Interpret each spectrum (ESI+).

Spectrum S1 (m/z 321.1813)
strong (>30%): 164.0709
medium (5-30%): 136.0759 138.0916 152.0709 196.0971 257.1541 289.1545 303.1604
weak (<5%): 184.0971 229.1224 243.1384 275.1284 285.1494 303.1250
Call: Best ion formula, uncertain: C17H25N2O4+. RT 5.9 min.
Peaks: m/z 136.0759 C8H10NO+ (C9H15NO3 lost) | m/z 138.0916 C8H12NO+ (C9H13NO3 lost) | m/z 152.0709 C8H10NO2+ (C9H15NO2 lost) | m/z 164.0709 C9H10NO2+ (C8H15NO2 lost) | m/z 184.0971 C9H14NO3+ (C8H11NO lost) | m/z 196.0971 C10H14NO3+ (C7H11NO lost) | m/z 229.1224 C15H17O2+ (C2H8N2O2 lost) | m/z 243.1384 C16H19O2+ (CH6N2O2 lost) | m/z 275.1284 C16H19O4+ (CH6N2 lost) | m/z 289.1545 C16H21N2O3+ (CH4O lost)

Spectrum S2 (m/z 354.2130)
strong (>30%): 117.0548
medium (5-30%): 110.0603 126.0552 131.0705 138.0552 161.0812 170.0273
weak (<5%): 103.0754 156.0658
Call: Likely formula C15H28O8 ([M+NH4]+, ion C15H32NO8+). RT 5.9 min.
Possible structures for C15H28O8 [M+NH4]+ (probability): C=COCCOCCOCCOCCOCCOCC(=O)OC, p=0.18 | not listed, p=0.82
Peaks: m/z 103.0754 C5H11O2+ | m/z 117.0548 C5H9O3+ | m/z 131.0705 C6H11O3+ | m/z 156.0658 C7H10NO3+ (C8H22O5 lost) | m/z 161.0812 C7H13O4+ (C8H19NO4 lost)

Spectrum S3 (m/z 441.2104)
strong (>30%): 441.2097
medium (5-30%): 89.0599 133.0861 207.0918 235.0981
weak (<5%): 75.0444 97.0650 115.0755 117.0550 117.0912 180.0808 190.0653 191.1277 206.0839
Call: By mass alone: 117.0912 C6H13O2+, 117.0550 C5H9O3+, 115.0755 C6H11O2+, 97.0650 C6H9O+, 89.0599 C4H9O2+, 75.0444 C3H7O2+. RT 6.0 min.

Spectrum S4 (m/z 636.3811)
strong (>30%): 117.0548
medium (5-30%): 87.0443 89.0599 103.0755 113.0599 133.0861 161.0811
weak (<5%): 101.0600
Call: [M+NH4]+ of C27H54O15, probably COC(=O)COCCOCCOCCOCCOCCOCCOCCOCCOCCOCCOCCOCCO. Likely class: Carboxylic acids and derivatives. RT 6.0 min.
Possible structures for C27H54O15 [M+NH4]+ (probability): COC(=O)COCCOCCOCCOCCOCCOCCOCCOCCOCCOCCOCCOCCO, p=0.71 | O=C(O)CCOCCOCCOCCOCCOCCOCCOCCOCCOCCOCCOCCOCCO, p=0.06 | not listed, p=0.23
Peaks: m/z 87.0443 C4H7O2+ | m/z 89.0599 C4H9O2+ (*CCOCCO) | m/z 101.0600 C5H9O2+ | m/z 103.0755 C5H11O2+ | m/z 113.0599 C6H9O2+ | m/z 117.0548 C5H9O3+ | m/z 161.0811 C7H13O4+

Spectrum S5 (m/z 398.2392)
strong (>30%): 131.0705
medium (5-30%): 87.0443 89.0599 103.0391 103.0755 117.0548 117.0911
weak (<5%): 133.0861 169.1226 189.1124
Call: Likely formula C17H32O9 ([M+NH4]+, ion C17H36NO9+). Likely class: Carboxylic acids and derivatives. RT 6.0 min.
Peaks: m/z 87.0443 C4H7O2+ | m/z 89.0599 C4H9O2+ | m/z 103.0391 C4H7O3+ | m/z 103.0755 C5H11O2+ | m/z 117.0548 C5H9O3+ | m/z 117.0911 C6H13O2+ | m/z 131.0705 C6H11O3+ | m/z 169.1226 C10H17O2+ | m/z 189.1124 C9H17O4+

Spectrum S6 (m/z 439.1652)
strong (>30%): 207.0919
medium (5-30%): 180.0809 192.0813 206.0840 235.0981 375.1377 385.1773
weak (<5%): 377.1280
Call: Tentatively CC(O)CCc1nc(Cl)c(CO)n1Cc1ccc(-c2ccccc2-c2nn[nH]n2)cc1 or a related isomer (C22H23ClN6O2, [M+H]+). RT 6.0 min.
Possible structures for C22H23ClN6O2 [M+H]+ (probability): CC(O)CCc1nc(Cl)c(CO)n1Cc1ccc(-c2ccccc2-c2nn[nH]n2)cc1, p=0.32 | CCCC(O)c1nc(Cl)c(CO)n1Cc1ccc(-c2ccccc2-c2nn[nH]n2)cc1, p=0.06 | not listed, p=0.62
Peaks: m/z 180.0809 C13H10N+ | m/z 192.0813 C14H10N+ | m/z 207.0919 C14H11N2+ | m/z 235.0981 C14H11N4+ | m/z 377.1280 C20H18ClN6+ (C2H6O2 lost) | m/z 385.1773 C22H21N6O+ (H3ClO lost)

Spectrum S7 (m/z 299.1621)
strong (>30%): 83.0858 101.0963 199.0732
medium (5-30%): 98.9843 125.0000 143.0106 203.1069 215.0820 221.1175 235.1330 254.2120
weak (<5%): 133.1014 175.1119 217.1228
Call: Tentatively Bis(2-butoxyethyl) hydrogen phosphate, CCCCOCCOP(=O)(O)OCCOCCCC (C12H27O6P, [M+H]+). Likely class: Organic phosphoric acids and derivatives. RT 6.1 min.
Possible structures for C12H27O6P [M+H]+ (probability): Bis(2-butoxyethyl) hydrogen phosphate, CCCCOCCOP(=O)(O)OCCOCCCC, p=0.61 | not listed, p=0.39
Peaks: m/z 83.0858 C6H11+ | m/z 98.9843 H4O4P+ | m/z 101.0963 C6H13O+ (C6H15O5P lost) | m/z 125.0000 C2H6O4P+ (C10H22O2 lost) | m/z 143.0106 C2H8O5P+ (C10H20O lost) | m/z 199.0732 C6H16O5P+ (C6H12O lost)

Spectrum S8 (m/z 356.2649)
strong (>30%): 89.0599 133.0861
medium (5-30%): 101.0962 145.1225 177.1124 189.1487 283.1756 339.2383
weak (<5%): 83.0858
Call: [M+NH4]+ of C16H34O7, probably CCCCOCCOCCOCCOCCOCCOCCO. RT 6.1 min.
Possible structures for C16H34O7 [M+NH4]+ (probability): CCCCOCCOCCOCCOCCOCCOCCO, p=0.70 | CC(C)COCCOCCOCCOCCOCCOCCO, p=0.03 | not listed, p=0.27
Peaks: m/z 83.0858 C6H11+ | m/z 89.0599 C4H9O2+ (*CCOCCO) | m/z 101.0962 C6H13O+ (*CCOCCCC) | m/z 145.1225 C8H17O2+ (*CCOCCOCCCC) | m/z 177.1124 C8H17O4+ (*CCOCCOCCOCCO) | m/z 189.1487 C10H21O3+ (*CCOCCOCCOCCCC) | m/z 283.1756 C12H27O7+ (*OCCOCCOCCOCCOCCOCCO) | m/z 339.2383 C16H35O7+ (NH3 lost)

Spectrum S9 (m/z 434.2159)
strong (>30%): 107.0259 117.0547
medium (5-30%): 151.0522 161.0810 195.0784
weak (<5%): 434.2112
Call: Tentatively COC(=O)COCCOCCOCCOCCOCCOCCOCCCl (C17H33ClO9, [M+NH4]+). Likely class: Carboxylic acids and derivatives. RT 6.1 min.
Possible structures for C17H33ClO9 [M+NH4]+ (probability): COC(=O)COCCOCCOCCOCCOCCOCCOCCCl, p=0.65 | O=C(O)CCOCCOCCOCCOCCOCCOCCOCCCl, p=0.04 | not listed, p=0.31
Peaks: m/z 107.0259 C4H8ClO+ | m/z 117.0547 C5H9O3+ | m/z 151.0522 C6H12ClO2+ | m/z 161.0810 C7H13O4+ | m/z 195.0784 C8H16ClO3+ | m/z 434.2112 precursor

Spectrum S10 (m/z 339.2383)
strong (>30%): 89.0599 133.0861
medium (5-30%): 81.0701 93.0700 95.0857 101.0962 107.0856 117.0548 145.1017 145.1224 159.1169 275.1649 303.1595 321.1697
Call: Likely formula C16H34O7 ([M+H]+, ion C16H35O7+). A better scan would help confirm this. RT 6.1 min.
Possible structures for C16H34O7 [M+H]+ (probability): CCCCOCCOCCOCCOCCOCCOCCO, p=0.18 | not listed, p=0.82
Peaks: m/z 81.0701 C6H9+ | m/z 89.0599 C4H9O2+ | m/z 93.0700 C7H9+ | m/z 95.0857 C7H11+ | m/z 101.0962 C6H13O+ | m/z 107.0856 C8H11+ | m/z 117.0548 C5H9O3+ | m/z 145.1017 C11H13+ (C5H22O7 lost) | m/z 145.1224 C8H17O2+ (C8H18O5 lost) | m/z 159.1169 C12H15+ (C4H20O7 lost)

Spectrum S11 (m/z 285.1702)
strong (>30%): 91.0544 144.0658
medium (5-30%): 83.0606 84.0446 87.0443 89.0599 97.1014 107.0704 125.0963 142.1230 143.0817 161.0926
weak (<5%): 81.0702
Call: Likely formula C15H24O5 ([M+H]+, ion C15H25O5+). Much of the strong signal is not assigned to this ion. RT 6.1 min.

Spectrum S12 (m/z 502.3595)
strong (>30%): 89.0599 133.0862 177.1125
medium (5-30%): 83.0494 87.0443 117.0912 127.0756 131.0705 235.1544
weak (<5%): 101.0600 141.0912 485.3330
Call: Likely formula C23H48O10 ([M+NH4]+, ion C23H52NO10+). RT 6.1 min.
Possible structures for C23H48O10 [M+NH4]+ (probability): CC(CO)OCC(C)OCC(C)OCC(C)OCC(C)OCCOCCOCCOCCO (in silico), p=0.09 | CC(O)COC(C)COC(C)COC(C)COC(C)COCCOCCOCCOCCO (in silico), p=0.08 | not listed, p=0.83
Peaks: m/z 83.0494 C5H7O+ | m/z 87.0443 C4H7O2+ | m/z 89.0599 C4H9O2+ | m/z 101.0600 C5H9O2+ | m/z 117.0912 C6H13O2+ | m/z 127.0756 C7H11O2+ | m/z 131.0705 C6H11O3+ | m/z 141.0912 C8H13O2+ | m/z 177.1125 C8H17O4+ | m/z 235.1544 C11H23O5+ | m/z 485.3330 C23H49O10+ (NH3 lost)

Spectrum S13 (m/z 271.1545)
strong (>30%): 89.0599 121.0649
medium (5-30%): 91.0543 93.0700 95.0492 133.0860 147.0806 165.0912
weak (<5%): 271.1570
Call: [M+H]+ of C14H22O5, probably 2-[2-[2-(2-phenoxyethoxy)ethoxy]ethoxy]ethanol, OCCOCCOCCOCCOc1ccccc1. RT 6.2 min.
Possible structures for C14H22O5 [M+H]+ (probability): 2-[2-[2-(2-phenoxyethoxy)ethoxy]ethoxy]ethanol, OCCOCCOCCOCCOc1ccccc1, p=0.77 | not listed, p=0.23
Peaks: m/z 89.0599 C4H9O2+ (*CCOCCO) | m/z 91.0543 C7H7+ (C7H16O5 lost) | m/z 93.0700 C7H9+ (C7H14O5 lost) | m/z 95.0492 C6H7O+ (*Oc1ccccc1) | m/z 121.0649 C8H9O+ (*CCOc1ccccc1) | m/z 147.0806 C10H11O+ (C4H12O4 lost) | m/z 165.0912 C10H13O2+ (*CCOCCOc1ccccc1) | m/z 271.1570 precursor

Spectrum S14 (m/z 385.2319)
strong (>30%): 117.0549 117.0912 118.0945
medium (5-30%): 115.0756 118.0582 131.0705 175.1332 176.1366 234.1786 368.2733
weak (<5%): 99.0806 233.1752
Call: By mass alone: 131.0705 C6H11O3+, 117.0912 C6H13O2+, 117.0549 C5H9O3+, 115.0756 C6H11O2+. RT 6.2 min.

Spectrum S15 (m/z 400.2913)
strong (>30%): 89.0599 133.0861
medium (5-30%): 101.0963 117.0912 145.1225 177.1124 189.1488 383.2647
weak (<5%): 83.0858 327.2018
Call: [M+NH4]+ of C18H38O8, probably CCCCOCCOCCOCCOCCOCCOCCOCCO. RT 6.2 min.
Possible structures for C18H38O8 [M+NH4]+ (probability): CCCCOCCOCCOCCOCCOCCOCCOCCO, p=0.72 | not listed, p=0.28
Peaks: m/z 83.0858 C6H11+ | m/z 89.0599 C4H9O2+ (*CCOCCO) | m/z 101.0963 C6H13O+ (*CCOCCCC) | m/z 117.0912 C6H13O2+ (*OCCOCCCC) | m/z 145.1225 C8H17O2+ (*CCOCCOCCCC) | m/z 177.1124 C8H17O4+ (*CCOCCOCCOCCO) | m/z 189.1488 C10H21O3+ (*CCOCCOCCOCCCC) | m/z 327.2018 C14H31O8+ (*OCCOCCOCCOCCOCCOCCOCCO) | m/z 383.2647 C18H39O8+ (NH3 lost)

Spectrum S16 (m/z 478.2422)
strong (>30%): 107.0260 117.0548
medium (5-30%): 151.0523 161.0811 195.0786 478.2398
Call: Tentatively COC(=O)COCCOCCOCCOCCOCCOCCOCCOCCCl (C19H37ClO10, [M+NH4]+). RT 6.2 min.
Possible structures for C19H37ClO10 [M+NH4]+ (probability): COC(=O)COCCOCCOCCOCCOCCOCCOCCOCCCl, p=0.65 | not listed, p=0.35
Peaks: m/z 107.0260 C4H8ClO+ | m/z 117.0548 C5H9O3+ | m/z 151.0523 C6H12ClO2+ | m/z 161.0811 C7H13O4+ | m/z 195.0786 C8H16ClO3+ | m/z 478.2398 precursor

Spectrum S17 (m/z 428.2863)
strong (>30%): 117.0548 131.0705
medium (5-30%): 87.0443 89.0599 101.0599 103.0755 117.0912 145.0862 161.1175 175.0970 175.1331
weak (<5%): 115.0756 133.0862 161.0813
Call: Likely formula C19H38O9 ([M+NH4]+, ion C19H42NO9+). RT 6.2 min.
Possible structures for C19H38O9 [M+NH4]+ (probability): COC(=O)CCOCCOCCOCCOCCOCCOCCOC(C)C, p=0.18 | CCOCCOCCOCCOCCOCCOCCOCCC(=O)OCC, p=0.14 | not listed, p=0.68
Peaks: m/z 87.0443 C4H7O2+ | m/z 89.0599 C4H9O2+ | m/z 101.0599 C5H9O2+ | m/z 103.0755 C5H11O2+ | m/z 115.0756 C6H11O2+ | m/z 117.0548 C5H9O3+ | m/z 117.0912 C6H13O2+ | m/z 131.0705 C6H11O3+ | m/z 145.0862 C7H13O3+ | m/z 161.0813 C7H13O4+ | m/z 161.1175 C8H17O3+ | m/z 175.0970 C8H15O4+ | m/z 175.1331 C9H19O3+

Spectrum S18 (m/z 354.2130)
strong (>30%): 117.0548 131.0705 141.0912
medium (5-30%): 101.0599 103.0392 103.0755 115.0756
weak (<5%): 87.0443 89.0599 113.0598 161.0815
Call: Likely formula C15H28O8 ([M+NH4]+, ion C15H32NO8+). A better scan would help confirm this. RT 6.3 min.
Peaks: m/z 87.0443 C4H7O2+ | m/z 89.0599 C4H9O2+ | m/z 101.0599 C5H9O2+ | m/z 103.0392 C4H7O3+ | m/z 103.0755 C5H11O2+ | m/z 113.0598 C6H9O2+ | m/z 115.0756 C6H11O2+ | m/z 117.0548 C5H9O3+ | m/z 131.0705 C6H11O3+ | m/z 141.0912 C8H13O2+ | m/z 161.0815 C7H13O4+ (C8H19NO4 lost)

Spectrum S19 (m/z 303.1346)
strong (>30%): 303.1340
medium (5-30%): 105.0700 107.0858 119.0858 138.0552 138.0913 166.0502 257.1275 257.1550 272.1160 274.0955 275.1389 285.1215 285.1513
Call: The ion is C16H19N2O4+. A better scan would help confirm this. RT 6.3 min.
Peaks: m/z 105.0700 C8H9+ (C8H10N2O4 lost) | m/z 107.0858 C8H11+ (C8H8N2O4 lost) | m/z 119.0858 C9H11+ (C7H8N2O4 lost) | m/z 138.0552 C7H8NO2+ (C9H11NO2 lost) | m/z 138.0913 C8H12NO+ (C8H7NO3 lost) | m/z 166.0502 C8H8NO3+ (C8H11NO lost) | m/z 272.1160 C15H16N2O3+• | m/z 274.0955 C14H14N2O4+• | m/z 275.1389 C15H19N2O3+ (CO lost) | m/z 303.1340 precursor

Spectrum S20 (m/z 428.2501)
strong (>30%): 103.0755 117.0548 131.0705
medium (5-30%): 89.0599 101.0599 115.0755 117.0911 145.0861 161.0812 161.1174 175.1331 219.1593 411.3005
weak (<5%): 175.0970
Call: Likely formula C18H34O10 ([M+NH4]+, ion C18H38NO10+). Likely class: Carboxylic acids and derivatives. RT 6.3 min.
Possible structures for C18H34O10 [M+NH4]+ (probability): CCOC(=O)COCCOCCOCCOCCOCCOCC(=O)OCC, p=0.23 | COC(=O)CCOCCOCCOCCOCCOCCOCCC(=O)OC, p=0.08 | O=CCOCCOCCOCCOCCOCCOCCOCCOCC=O, p=0.06 | CCOC(=O)CCOCCOCCOCCOCCOCCOCC(=O)OC, p=0.03 | not listed, p=0.60
Peaks: m/z 89.0599 C4H9O2+ | m/z 101.0599 C5H9O2+ | m/z 103.0755 C5H11O2+ | m/z 115.0755 C6H11O2+ | m/z 117.0548 C5H9O3+ | m/z 117.0911 C6H13O2+ | m/z 131.0705 C6H11O3+ | m/z 145.0861 C7H13O3+ | m/z 161.0812 C7H13O4+ | m/z 161.1174 C8H17O3+ | m/z 175.0970 C8H15O4+ | m/z 175.1331 C9H19O3+ | m/z 219.1593 C11H23O4+

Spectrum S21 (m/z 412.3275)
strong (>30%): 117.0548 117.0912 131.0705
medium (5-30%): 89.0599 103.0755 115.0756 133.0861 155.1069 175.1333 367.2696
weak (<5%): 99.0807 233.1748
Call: Likely formula C20H42O7 ([M+NH4]+, ion C20H46NO7+). A better scan would help confirm this. RT 6.3 min.
Peaks: m/z 89.0599 C4H9O2+ | m/z 99.0807 C6H11O+ | m/z 103.0755 C5H11O2+ | m/z 115.0756 C6H11O2+ | m/z 117.0548 C5H9O3+ | m/z 117.0912 C6H13O2+ | m/z 131.0705 C6H11O3+ | m/z 155.1069 C9H15O2+ | m/z 175.1333 C9H19O3+ | m/z 367.2696 C18H39O7+ (C2H7N lost)

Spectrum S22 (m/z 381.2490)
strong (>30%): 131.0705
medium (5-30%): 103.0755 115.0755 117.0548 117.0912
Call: Best ion formula, uncertain: C18H37O8+. RT 6.3 min.
Peaks: m/z 103.0755 C5H11O2+ | m/z 115.0755 C6H11O2+ | m/z 117.0548 C5H9O3+ | m/z 117.0912 C6H13O2+ | m/z 131.0705 C6H11O3+

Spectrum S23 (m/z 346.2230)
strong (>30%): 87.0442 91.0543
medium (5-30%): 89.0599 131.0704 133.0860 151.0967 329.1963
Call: Tentatively OCCOCCOCCOCCOCCOCc1ccccc1 (C17H28O6, [M+NH4]+). RT 6.3 min.
Possible structures for C17H28O6 [M+NH4]+ (probability): OCCOCCOCCOCCOCCOCc1ccccc1, p=0.68 | not listed, p=0.32
Peaks: m/z 87.0442 C4H7O2+ | m/z 89.0599 C4H9O2+ | m/z 91.0543 C7H7+ | m/z 131.0704 C6H11O3+ | m/z 151.0967 C6H15O4+ (C11H17NO2 lost) | m/z 329.1963 C17H29O6+ (NH3 lost)

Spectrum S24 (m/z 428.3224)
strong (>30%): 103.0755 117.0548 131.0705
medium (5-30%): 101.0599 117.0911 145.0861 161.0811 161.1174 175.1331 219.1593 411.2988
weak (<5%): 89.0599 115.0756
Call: Likely formula C20H42O8 ([M+NH4]+, ion C20H46NO8+). RT 6.3 min.
Peaks: m/z 89.0599 C4H9O2+ | m/z 101.0599 C5H9O2+ | m/z 103.0755 C5H11O2+ | m/z 115.0756 C6H11O2+ | m/z 117.0548 C5H9O3+ | m/z 117.0911 C6H13O2+ | m/z 131.0705 C6H11O3+ | m/z 145.0861 C7H13O3+ | m/z 161.0811 C7H13O4+ | m/z 161.1174 C8H17O3+ | m/z 175.1331 C9H19O3+ | m/z 219.1593 C11H23O4+

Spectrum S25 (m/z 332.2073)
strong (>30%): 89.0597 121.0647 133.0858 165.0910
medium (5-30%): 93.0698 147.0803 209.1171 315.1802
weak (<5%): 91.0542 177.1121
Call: [M+NH4]+ of C16H26O6, probably 2-[2-[2-[2-(2-phenoxyethoxy)ethoxy]ethoxy]ethoxy]ethanol, OCCOCCOCCOCCOCCOc1ccccc1. RT 6.4 min.
Possible structures for C16H26O6 [M+NH4]+ (probability): 2-[2-[2-[2-(2-phenoxyethoxy)ethoxy]ethoxy]ethoxy]ethanol, OCCOCCOCCOCCOCCOc1ccccc1, p=0.76 | not listed, p=0.24
Peaks: m/z 89.0597 C4H9O2+ (*CCOCCO) | m/z 91.0542 C7H7+ | m/z 93.0698 C7H9+ | m/z 121.0647 C8H9O+ (*CCOc1ccccc1) | m/z 147.0803 C10H11O+ (C6H19NO5 lost) | m/z 165.0910 C10H13O2+ (*CCOCCOc1ccccc1) | m/z 177.1121 C8H17O4+ (*CCOCCOCCOCCO) | m/z 315.1802 C16H27O6+ (NH3 lost)

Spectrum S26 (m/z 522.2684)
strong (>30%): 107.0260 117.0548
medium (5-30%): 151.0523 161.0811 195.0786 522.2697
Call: Tentative formulas, best first: C20H45NO12P+ 0.17. By mass alone: 161.0811 C7H13O4+, 117.0548 C5H9O3+. RT 6.4 min.

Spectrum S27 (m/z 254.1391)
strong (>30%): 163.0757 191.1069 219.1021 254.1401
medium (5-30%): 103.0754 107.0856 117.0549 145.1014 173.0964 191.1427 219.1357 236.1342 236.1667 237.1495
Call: [M+NH4]+ of C13H16O4, probably Ibuprofen carboxy acid, CC(Cc1ccc(C(C)C(=O)O)cc1)C(=O)O. RT 6.5 min.
Possible structures for C13H16O4 [M+NH4]+ (probability): Ibuprofen carboxy acid, CC(Cc1ccc(C(C)C(=O)O)cc1)C(=O)O, p=0.79 | not listed, p=0.21
Peaks: m/z 103.0754 C5H11O2+ (C8H9NO2 lost) | m/z 107.0856 C8H11+ (C5H9NO4 lost) | m/z 117.0549 C5H9O3+ (C8H11NO lost) | m/z 145.1014 C11H13+ (C2H7NO4 lost) | m/z 163.0757 C10H11O2+ (C3H9NO2 lost) | m/z 173.0964 C12H13O+ (CH7NO3 lost) | m/z 191.1069 C12H15O2+ (CH5NO2 lost) | m/z 219.1021 C13H15O3+ (H2O + NH3 lost) | m/z 254.1401 precursor

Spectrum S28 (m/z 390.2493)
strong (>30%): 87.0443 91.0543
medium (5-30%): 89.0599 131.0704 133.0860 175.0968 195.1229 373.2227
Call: [M+NH4]+ of C19H32O7, probably OCCOCCOCCOCCOCCOCCOCc1ccccc1. RT 6.5 min.
Possible structures for C19H32O7 [M+NH4]+ (probability): OCCOCCOCCOCCOCCOCCOCc1ccccc1, p=0.74 | not listed, p=0.26
Peaks: m/z 87.0443 C4H7O2+ | m/z 89.0599 C4H9O2+ (*CCOCCO) | m/z 91.0543 C7H7+ benzyl/tropylium | m/z 131.0704 C6H11O3+ | m/z 175.0968 C8H15O4+ | m/z 195.1229 C8H19O5+ (*OCCOCCOCCOCCO) | m/z 373.2227 C19H33O7+ (NH3 lost)

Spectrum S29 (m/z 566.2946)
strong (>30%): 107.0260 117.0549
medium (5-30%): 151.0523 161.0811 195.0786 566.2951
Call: Tentative formulas, best first: C22H49NO13P+ 0.22. By mass alone: 161.0811 C7H13O4+, 117.0549 C5H9O3+. RT 6.5 min.

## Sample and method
Source given for the study: environmental samples
Instrument: Q Exactive
Preparation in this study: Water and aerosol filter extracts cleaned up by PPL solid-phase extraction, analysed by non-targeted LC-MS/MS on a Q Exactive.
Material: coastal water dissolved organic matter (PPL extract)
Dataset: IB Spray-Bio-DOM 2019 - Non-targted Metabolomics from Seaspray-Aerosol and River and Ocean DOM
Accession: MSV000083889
